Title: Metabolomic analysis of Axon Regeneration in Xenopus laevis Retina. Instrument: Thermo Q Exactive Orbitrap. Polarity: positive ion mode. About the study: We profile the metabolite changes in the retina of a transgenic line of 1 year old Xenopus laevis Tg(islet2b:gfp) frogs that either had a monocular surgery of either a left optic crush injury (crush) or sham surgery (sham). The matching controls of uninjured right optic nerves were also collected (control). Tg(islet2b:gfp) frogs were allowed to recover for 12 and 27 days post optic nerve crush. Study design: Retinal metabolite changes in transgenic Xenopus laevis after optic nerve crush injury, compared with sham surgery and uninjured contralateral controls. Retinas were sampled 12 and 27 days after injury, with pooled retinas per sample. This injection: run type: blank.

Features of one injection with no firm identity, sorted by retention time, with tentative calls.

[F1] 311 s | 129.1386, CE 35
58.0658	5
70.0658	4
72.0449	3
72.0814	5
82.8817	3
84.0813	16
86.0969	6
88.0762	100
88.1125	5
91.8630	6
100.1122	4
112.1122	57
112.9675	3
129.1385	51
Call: Ion formula C7H17N2+; adduct and structure open. Possibly formed in the source.

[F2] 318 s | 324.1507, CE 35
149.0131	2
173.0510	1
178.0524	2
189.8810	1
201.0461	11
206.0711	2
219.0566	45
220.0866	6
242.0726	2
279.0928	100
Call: Tentative composition C20H23NOP+.
Assigned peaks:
201.0461 = C12H10OP+
279.0928 = C18H16OP+ loss of C2H7N

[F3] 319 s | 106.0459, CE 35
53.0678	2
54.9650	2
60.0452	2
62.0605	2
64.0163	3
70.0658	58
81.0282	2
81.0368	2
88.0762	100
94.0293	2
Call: Formula: undetermined. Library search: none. The spectrum may be mixed.
